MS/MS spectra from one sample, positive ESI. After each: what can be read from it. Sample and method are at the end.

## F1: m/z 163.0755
55.9349 = 4, 59.0497 = 2, 84.9599 = 5
87.0443 = 3, 90.9479 = 4, 93.1159 = 2
95.0493 = 3, 105.0337 = 100 C7H5O+ (loss of C3H6O), 106.0371 = 5
116.0708 = 4, 116.9520 = 3, 120.0811 = 2
139.9823 = 3, 163.0756 = 31 C10H11O2+ precursor
The ion is C10H11O2+. A better scan would help confirm this. (p = 0.97). It comes off at 0.1 min.
Structure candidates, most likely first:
- 30% CC(C)C(=O)c1ccc(O)c(O)c1 as [M+H-H2O]+
- 11% Allyl benzoate, C=CCOC(=O)c1ccccc1 as [M+H]+
- 6% Benzoylacetone, CC(=O)CC(=O)c1ccccc1 as [M+H]+
- 53% something else

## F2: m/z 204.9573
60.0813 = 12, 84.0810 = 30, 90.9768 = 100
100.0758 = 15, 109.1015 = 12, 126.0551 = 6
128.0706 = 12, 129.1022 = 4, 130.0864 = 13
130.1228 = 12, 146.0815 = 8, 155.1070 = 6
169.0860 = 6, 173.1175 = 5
Reads as inorganic or metal-containing ion. A better scan would help confirm this. (p = 0.78). It comes off at 0.2 min.

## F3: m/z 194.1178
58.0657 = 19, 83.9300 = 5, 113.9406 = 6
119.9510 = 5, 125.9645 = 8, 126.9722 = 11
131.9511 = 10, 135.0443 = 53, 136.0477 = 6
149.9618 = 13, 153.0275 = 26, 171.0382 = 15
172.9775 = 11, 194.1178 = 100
C11H16NO2+; most likely C11H15NO2 as [M+H]+. No structure assigned. It comes off at 0.0 min.

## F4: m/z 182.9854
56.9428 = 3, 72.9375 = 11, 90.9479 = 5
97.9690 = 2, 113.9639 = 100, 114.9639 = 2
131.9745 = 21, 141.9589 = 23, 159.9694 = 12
Reads as inorganic or metal-containing ion. (p = 0.80). It comes off at 0.1 min.

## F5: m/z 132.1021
69.0703 = 5 C5H9+ (loss of CH5NO2), 72.0812 = 13 C4H10N+ (loss of C2H4O2), 72.9375 = 10
86.0966 = 100 C5H12N+ (loss of CH2O2), 87.1000 = 6, 88.0758 = 4
90.9034 = 4, 97.0078 = 5, 106.9922 = 10
113.9639 = 9, 114.0915 = 4 C6H12NO+ (loss of H2O), 115.1234 = 4
125.0027 = 9, 132.1024 = 7 C6H14NO2+ precursor
C6H14NO2+; most likely C6H13NO2 as [M+H]+. No structure assigned. A better scan would help confirm this. (p = 0.72). It comes off at 0.1 min.
Structure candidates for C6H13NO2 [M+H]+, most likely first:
- 6% Leucine, CC(C)CC(N)C(=O)O
- 5% Isoleucine, CCC(C)C(N)C(=O)O
- 4% Norleucine, CCCCC(N)C(=O)O
- 85% something else

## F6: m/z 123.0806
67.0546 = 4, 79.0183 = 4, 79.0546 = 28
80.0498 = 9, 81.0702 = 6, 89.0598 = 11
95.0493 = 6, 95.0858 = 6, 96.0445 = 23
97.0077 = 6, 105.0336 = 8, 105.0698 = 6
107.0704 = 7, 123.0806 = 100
C8H11O+; most likely C8H10O as [M+H]+. No structure assigned. It comes off at 0.2 min.

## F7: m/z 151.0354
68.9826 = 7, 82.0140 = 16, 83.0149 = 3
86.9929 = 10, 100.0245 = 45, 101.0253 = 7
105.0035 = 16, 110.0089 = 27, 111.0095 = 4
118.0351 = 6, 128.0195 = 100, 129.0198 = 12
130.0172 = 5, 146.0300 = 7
Reads as magnesium adduct ion (MgC5H7N2O2+). (p = 0.79). It comes off at 0.1 min.

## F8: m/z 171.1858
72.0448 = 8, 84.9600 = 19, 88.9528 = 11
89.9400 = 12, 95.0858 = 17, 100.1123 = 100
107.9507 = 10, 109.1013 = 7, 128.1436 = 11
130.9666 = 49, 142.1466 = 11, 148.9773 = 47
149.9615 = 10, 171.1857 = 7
C10H23N2+; most likely C10H22N2 as [M+H]+. No structure assigned. Some main peaks are unassigned, so the spectrum may be mixed. It comes off at 0.1 min.

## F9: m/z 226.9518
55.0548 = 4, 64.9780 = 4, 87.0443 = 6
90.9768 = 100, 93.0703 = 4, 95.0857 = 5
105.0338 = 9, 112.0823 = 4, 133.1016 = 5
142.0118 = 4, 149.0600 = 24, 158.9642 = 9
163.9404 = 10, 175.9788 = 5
Reads as salt cluster ion (C3HO4F3Na3+). (p = 0.97). It comes off at 0.1 min.

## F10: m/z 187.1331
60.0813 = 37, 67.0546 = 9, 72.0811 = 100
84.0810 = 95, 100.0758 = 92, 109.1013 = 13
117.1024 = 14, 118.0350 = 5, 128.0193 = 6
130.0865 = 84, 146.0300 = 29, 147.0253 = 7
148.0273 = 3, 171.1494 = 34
By mass alone: 130.0865 C6H12NO2+, 117.1024 C5H13N2O+, 109.1013 C8H13+, 67.0546 C5H7+. No confident formula. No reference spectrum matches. It comes off at 0.2 min.

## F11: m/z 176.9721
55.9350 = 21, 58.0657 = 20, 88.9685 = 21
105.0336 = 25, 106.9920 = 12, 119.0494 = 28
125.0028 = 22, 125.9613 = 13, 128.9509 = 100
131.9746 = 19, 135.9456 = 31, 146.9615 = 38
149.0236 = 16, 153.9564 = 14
Reads as inorganic or metal-containing ion. (p = 0.80). It comes off at 0.1 min.

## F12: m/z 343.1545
105.0337 = 63 C7H5O+, 106.0370 = 4, 151.9875 = 2
163.0756 = 100 C10H11O2+, 164.0789 = 16, 272.3230 = 2
276.0775 = 3, 304.2293 = 2
[M+H]+ of C20H22O5; best candidate, uncertain: Di(propylene glycol) dibenzoate, CC(COCC(C)OC(=O)c1ccccc1)OC(=O)c1ccccc1. Likely class: Benzene and substituted derivatives. (p = 0.61). It comes off at 0.1 min.
Structure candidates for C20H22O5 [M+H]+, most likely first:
- 61% Di(propylene glycol) dibenzoate, CC(COCC(C)OC(=O)c1ccccc1)OC(=O)c1ccccc1
- 11% 2-(2-benzoyloxypropoxy)propyl benzoate, CC(COC(=O)c1ccccc1)OCC(C)OC(=O)c1ccccc1
- 10% 3-(3-benzoyloxypropoxy)propyl benzoate, O=C(OCCCOCCCOC(=O)c1ccccc1)c1ccccc1
- 9% 2-(1-benzoyloxypropan-2-yloxy)propyl benzoate, CC(COC(=O)c1ccccc1)OC(C)COC(=O)c1ccccc1
- 9% something else

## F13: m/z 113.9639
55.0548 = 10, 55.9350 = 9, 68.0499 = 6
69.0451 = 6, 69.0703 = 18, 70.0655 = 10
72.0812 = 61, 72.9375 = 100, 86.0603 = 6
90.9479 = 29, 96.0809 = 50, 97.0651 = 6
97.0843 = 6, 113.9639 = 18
Reads as iron adduct ion (FeC2H4NO+). A better scan would help confirm this. (p = 0.95). It comes off at 0.1 min.

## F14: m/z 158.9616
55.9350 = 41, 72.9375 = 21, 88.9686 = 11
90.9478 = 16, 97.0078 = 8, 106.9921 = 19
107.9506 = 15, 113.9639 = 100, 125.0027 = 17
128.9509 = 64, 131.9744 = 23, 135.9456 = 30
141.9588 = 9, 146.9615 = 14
Reads as inorganic or metal-containing ion. (p = 0.80). It comes off at 0.1 min.

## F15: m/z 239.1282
58.0657 = 5, 59.0497 = 23 C3H7O+, 60.0813 = 6
73.0288 = 5 C3H5O2+, 89.0597 = 6 C4H9O2+, 90.9767 = 5
101.0598 = 31 C5H9O2+, 105.0337 = 100 C7H5O+, 149.0601 = 60 C9H9O2+ (loss of C4H10O2)
150.0634 = 9, 163.0756 = 70 C10H11O2+ (loss of C3H8O2), 181.0497 = 9 C9H9O4+ (loss of C4H10)
216.9509 = 5, 234.9617 = 7
C13H19O4+; most likely C13H18O4 as [M+H]+. No structure assigned. (p = 0.70). It comes off at 0.2 min.

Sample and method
Species: Mus musculus
Mass spectrometer: Q Exactive
Run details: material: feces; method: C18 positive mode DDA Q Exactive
Title: Maternal Infant Mouse Antibiotics
MassIVE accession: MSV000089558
